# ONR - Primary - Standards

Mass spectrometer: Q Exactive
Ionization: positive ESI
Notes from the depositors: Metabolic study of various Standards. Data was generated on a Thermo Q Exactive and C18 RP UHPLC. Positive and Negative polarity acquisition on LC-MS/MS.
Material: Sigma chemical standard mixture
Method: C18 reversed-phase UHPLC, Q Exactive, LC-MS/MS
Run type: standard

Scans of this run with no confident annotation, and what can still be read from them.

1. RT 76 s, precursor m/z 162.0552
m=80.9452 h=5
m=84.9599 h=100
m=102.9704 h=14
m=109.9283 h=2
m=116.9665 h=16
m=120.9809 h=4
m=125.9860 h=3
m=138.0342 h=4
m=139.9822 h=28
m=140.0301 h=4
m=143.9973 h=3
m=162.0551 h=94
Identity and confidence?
Likely metal adduct ion.

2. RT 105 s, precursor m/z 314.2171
m=89.0599 h=100 (C4H9O2+)
m=133.0856 h=49 (C6H13O3+)
m=177.1125 h=12
m=283.1762 h=46 (C12H27O7+)
What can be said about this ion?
Ion C13H32NO7+, likely [M+NH4]+ of C13H28O7; structure open.
Structure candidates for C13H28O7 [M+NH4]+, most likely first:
- hexaethylene glycol monomethyl ether, COCCOCCOCCOCCOCCOCCO (0.46)
- something else (0.54)

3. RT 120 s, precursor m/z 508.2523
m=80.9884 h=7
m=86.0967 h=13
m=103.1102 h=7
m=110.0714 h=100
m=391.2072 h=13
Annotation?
Low-mass fragments fit 110.0714 C5H8N3+, 86.0967 C5H12N+. No formula scored well. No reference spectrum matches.

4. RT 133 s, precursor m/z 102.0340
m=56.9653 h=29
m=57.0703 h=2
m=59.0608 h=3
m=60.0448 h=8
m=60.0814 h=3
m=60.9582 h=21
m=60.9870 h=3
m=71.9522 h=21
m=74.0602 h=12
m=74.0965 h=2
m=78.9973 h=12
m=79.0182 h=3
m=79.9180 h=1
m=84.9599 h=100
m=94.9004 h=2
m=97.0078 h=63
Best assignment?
No formula scored well. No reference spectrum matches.

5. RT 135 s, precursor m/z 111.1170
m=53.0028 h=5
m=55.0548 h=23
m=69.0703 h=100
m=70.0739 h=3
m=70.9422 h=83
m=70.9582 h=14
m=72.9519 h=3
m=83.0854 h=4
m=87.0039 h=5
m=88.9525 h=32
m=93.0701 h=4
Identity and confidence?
The ion is C8H15+.

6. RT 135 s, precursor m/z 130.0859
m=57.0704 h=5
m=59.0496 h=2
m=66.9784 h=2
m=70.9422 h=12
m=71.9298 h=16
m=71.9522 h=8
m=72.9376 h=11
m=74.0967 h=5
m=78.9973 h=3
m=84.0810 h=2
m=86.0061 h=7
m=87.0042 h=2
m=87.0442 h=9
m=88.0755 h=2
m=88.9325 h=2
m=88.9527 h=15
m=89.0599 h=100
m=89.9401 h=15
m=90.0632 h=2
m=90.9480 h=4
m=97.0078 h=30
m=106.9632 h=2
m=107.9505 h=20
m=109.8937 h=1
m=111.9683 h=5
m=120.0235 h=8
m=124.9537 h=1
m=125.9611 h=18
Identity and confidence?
Tentative composition C6H12NO2+. This spectrum alone may not be enough to confirm it. Much of the strong signal is not assigned to this ion.

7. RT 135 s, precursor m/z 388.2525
m=66.9911 h=7
m=79.0109 h=7
m=89.0601 h=100 (C4H9O2+)
m=133.0862 h=77 (C6H13O3+)
m=177.1118 h=16 (C8H17O4+)
m=233.1904 h=8
m=327.2011 h=72 (C14H31O8+)
Which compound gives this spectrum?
[M+NH4]+ of C16H34O9, probably Octaethylene glycol, OCCOCCOCCOCCOCCOCCOCCOCCO. Class: Organooxygen compounds.
Structure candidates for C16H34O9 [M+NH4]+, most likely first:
- Octaethylene glycol, OCCOCCOCCOCCOCCOCCOCCOCCO (0.87)
- something else (0.13)

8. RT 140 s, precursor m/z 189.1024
m=75.9259 h=4
m=88.9533 h=5
m=100.0693 h=4
m=148.0396 h=4
m=160.0759 h=18 (C10H10NO+)
m=162.0913 h=6 (C10H12NO+)
m=181.9781 h=5
m=189.1020 h=100 (C11H13N2O+ (precursor))
Annotation?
Ion C11H13N2O+, likely [M+H]+ of C11H12N2O; structure open.
Structure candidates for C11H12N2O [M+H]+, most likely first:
- 5-Hydroxytryptoline, Oc1ccc2[nH]c3c(c2c1)CCNC3 (0.07)
- 7,11-diazatricyclo[7.3.1.02,7]trideca-2,4,10-trien-6-one, O=c1cccc2n1CC1C=NCC2C1 (0.07)
- Dehydrocytisine, O=c1cccc2n1CC1CN=CC2C1 (0.06)
- something else (0.80)

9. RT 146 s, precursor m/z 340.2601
m=69.0703 h=4 (C5H9+)
m=79.0546 h=1
m=96.0808 h=27 (C6H10N+)
m=113.1074 h=14 (C6H13N2+)
m=114.0915 h=31 (C6H12NO+)
m=115.0756 h=1
m=208.1812 h=1
m=209.1651 h=57 (C12H21N2O+)
m=210.1681 h=4
m=226.1915 h=6 (C12H24N3O+)
m=227.1757 h=24 (C12H23N2O2+)
m=228.1595 h=2
m=228.1797 h=1
m=322.2490 h=100 (C18H32N3O2+)
m=323.2526 h=9
m=340.2599 h=86 (C18H34N3O3+ (precursor))
Which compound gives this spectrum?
[M+H]+ of C18H33N3O3, probably O=C1CCCCCNC(=O)CCCCCNC(=O)CCCCCN1. Class: Lactams.
Structure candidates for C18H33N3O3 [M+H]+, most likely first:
- O=C1CCCCCNC(=O)CCCCCNC(=O)CCCCCN1 (0.75)
- something else (0.25)

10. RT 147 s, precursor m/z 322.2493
m=96.0810 h=10 (C6H10N+)
m=100.0752 h=5 (C5H10NO+)
m=113.1075 h=5 (C6H13N2+)
m=114.0915 h=20 (C6H12NO+)
m=164.2101 h=5
m=209.1651 h=54 (C12H21N2O+)
m=268.9635 h=5
m=322.2496 h=100 (C18H32N3O2+ (precursor))
What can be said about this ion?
Tentative composition C18H32N3O2+.

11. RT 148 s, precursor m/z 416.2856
m=87.0442 h=3
m=89.0599 h=100 (C4H9O2+)
m=90.0632 h=2
m=131.0703 h=2
m=133.0861 h=70 (C6H13O3+)
m=134.0894 h=2
m=177.1124 h=24 (C8H17O4+)
m=221.1384 h=4
m=265.1647 h=1
m=283.1752 h=4
m=327.2022 h=3
m=371.2280 h=32 (C16H35O9+)
m=372.2306 h=3
m=416.2850 h=6 (C18H42NO9+ (precursor))
What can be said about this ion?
Ion C18H42NO9+, likely [M+NH4]+ of C18H38O9; structure open. Class: Organooxygen compounds.
Structure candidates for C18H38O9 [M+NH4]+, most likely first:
- 3,6,9,12,15,18,21,24-octaoxahexacosan-1-ol, CCOCCOCCOCCOCCOCCOCCOCCOCCO (0.41)
- something else (0.59)

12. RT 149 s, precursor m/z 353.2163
m=73.0652 h=3
m=87.0443 h=15 (C4H7O2+)
m=89.0599 h=100 (C4H9O2+)
m=90.0632 h=1
m=107.0707 h=2
m=117.0914 h=1
m=131.0705 h=3
m=133.0861 h=33 (C6H13O3+)
m=177.1121 h=6 (C8H17O4+)
Identity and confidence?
The ion is C16H33O8+.
Structure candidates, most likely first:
- Octaethylene glycol, OCCOCCOCCOCCOCCOCCOCCOCCO as [M+H-H2O]+ (0.40)
- 1,4,7,10,13,16,19,22-octaoxacyclotetracosane, C1COCCOCCOCCOCCOCCOCCOCCO1 as [M+H]+ (0.39)
- something else (0.21)

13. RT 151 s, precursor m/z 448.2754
m=73.0286 h=7 (C3H5O2+)
m=87.0442 h=100 (C4H7O2+)
m=89.0598 h=26 (C4H9O2+)
m=94.9365 h=5
m=113.0596 h=11 (C6H9O2+)
m=131.0705 h=28 (C6H11O3+)
m=133.0857 h=9 (C6H13O3+)
m=217.9718 h=5
m=309.6892 h=6
m=345.7011 h=6
Annotation?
Tentative composition C18H42NO11+.

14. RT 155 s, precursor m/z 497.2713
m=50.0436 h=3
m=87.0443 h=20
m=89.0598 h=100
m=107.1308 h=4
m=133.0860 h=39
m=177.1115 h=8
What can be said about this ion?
Low-mass fragments fit 133.0860 C6H13O3+, 89.0598 C4H9O2+, 87.0443 C4H7O2+. No formula scored well. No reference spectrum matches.

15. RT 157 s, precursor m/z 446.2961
m=87.0443 h=12 (C4H7O2+)
m=89.0599 h=100 (C4H9O2+)
m=103.0390 h=23 (C4H7O3+)
m=107.0704 h=2
m=131.0706 h=2
m=133.0861 h=69 (C6H13O3+)
m=134.0894 h=1
m=147.0663 h=2
m=177.1124 h=20 (C8H17O4+)
m=191.0917 h=2
m=221.1379 h=2
m=283.1751 h=1
m=327.2015 h=1
m=371.2275 h=1
m=415.2542 h=15 (C18H39O10+)
m=430.2375 h=1
m=446.2977 h=4 (C19H44NO10+ (precursor))
Identity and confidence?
Ion C19H44NO10+, likely [M+NH4]+ of C19H40O10; structure open. Class: Organooxygen compounds.
Structure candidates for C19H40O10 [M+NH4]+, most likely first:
- nonaethylene glycol monomethyl ether, COCCOCCOCCOCCOCCOCCOCCOCCOCCO (0.46)
- something else (0.54)

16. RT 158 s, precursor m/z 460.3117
m=87.0443 h=5 (C4H7O2+)
m=89.0599 h=100 (C4H9O2+)
m=90.0632 h=2
m=107.0704 h=1
m=131.0705 h=2
m=133.0861 h=74 (C6H13O3+)
m=134.0894 h=2
m=177.1123 h=24 (C8H17O4+)
m=178.1159 h=1
m=221.1389 h=5 (C10H21O5+)
m=265.1653 h=1
m=283.1754 h=2
m=309.1913 h=1
m=327.2021 h=2
m=371.2278 h=2
m=415.2541 h=22 (C18H39O10+)
m=416.2563 h=2
m=460.3127 h=6 (C20H46NO10+ (precursor))
Identity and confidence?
Tentatively PEG-10EO, CCOCCOCCOCCOCCOCCOCCOCCOCCOCCO (C20H42O10, [M+NH4]+). Class: Organooxygen compounds.
Structure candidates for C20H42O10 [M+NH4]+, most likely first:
- PEG-10EO, CCOCCOCCOCCOCCOCCOCCOCCOCCOCCO (0.55)
- something else (0.45)

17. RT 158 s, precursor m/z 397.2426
m=59.0495 h=1
m=68.0714 h=1
m=73.0653 h=2
m=87.0442 h=19 (C4H7O2+)
m=89.0599 h=100 (C4H9O2+)
m=115.1461 h=1
m=131.0710 h=1
m=133.0861 h=34 (C6H13O3+)
m=177.1125 h=3
m=196.2146 h=1
m=216.0952 h=1
m=252.2091 h=1
m=258.8473 h=1
Identity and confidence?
Tentative composition C18H37O9+.
Structure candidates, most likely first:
- Nonaethylene glycol, OCCOCCOCCOCCOCCOCCOCCOCCOCCO as [M+H-H2O]+ (0.29)
- C=COCCOCCOCCOCCOCCOCCOCCOCCO as [M+H]+ (0.23)
- 1,4,7,10,13,16,19,22,25-nonaoxacycloheptacosane, C1COCCOCCOCCOCCOCCOCCOCCOCCO1 as [M+H]+ (0.11)
- CCOCCOCCOCCOCCOCCOCCOCCC(=O)OC as [M+H]+ (0.06)
- something else (0.31)

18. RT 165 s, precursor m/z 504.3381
m=73.0651 h=1
m=87.0443 h=7 (C4H7O2+)
m=89.0599 h=100 (C4H9O2+)
m=90.0632 h=2
m=117.0913 h=1
m=131.0702 h=3
m=133.0861 h=72 (C6H13O3+)
m=134.0893 h=2
m=175.0969 h=2
m=177.1124 h=22 (C8H17O4+)
m=221.1389 h=4
m=239.1494 h=1
m=283.1752 h=1
m=327.2026 h=1
m=371.2269 h=1
m=415.2543 h=2
m=459.2804 h=12 (C20H43O11+)
m=460.2845 h=2
m=504.3384 h=6 (C22H50NO11+ (precursor))
What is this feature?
Tentatively CCOCCOCCOCCOCCOCCOCCOCCOCCOCCOCCO (C22H46O11, [M+NH4]+). Class: Organooxygen compounds.
Structure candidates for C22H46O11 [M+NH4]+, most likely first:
- CCOCCOCCOCCOCCOCCOCCOCCOCCOCCOCCO (0.64)
- OCCOCCOCCOCCOCCCCOCCOCCOCCOCCOCCO (0.03)
- something else (0.33)

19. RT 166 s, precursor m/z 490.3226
m=87.0442 h=13 (C4H7O2+)
m=89.0599 h=100 (C4H9O2+)
m=103.0392 h=33 (C4H7O3+)
m=107.0704 h=1
m=131.0701 h=3
m=133.0861 h=60 (C6H13O3+)
m=134.0891 h=1
m=147.0652 h=4
m=175.0972 h=1
m=177.1124 h=16 (C8H17O4+)
m=191.0919 h=2
m=221.1395 h=2
m=235.1177 h=2
m=239.1497 h=1
m=415.2553 h=1
m=459.2815 h=6 (C20H43O11+)
m=473.2665 h=1
m=490.3229 h=2 (C21H48NO11+ (precursor))
What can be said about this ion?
Tentatively COCCOCCOCCOCCOCCOCCOCCOCCOCCOCCO (C21H44O11, [M+NH4]+). Class: Organooxygen compounds.
Structure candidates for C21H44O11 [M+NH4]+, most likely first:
- COCCOCCOCCOCCOCCOCCOCCOCCOCCOCCO (0.52)
- something else (0.48)
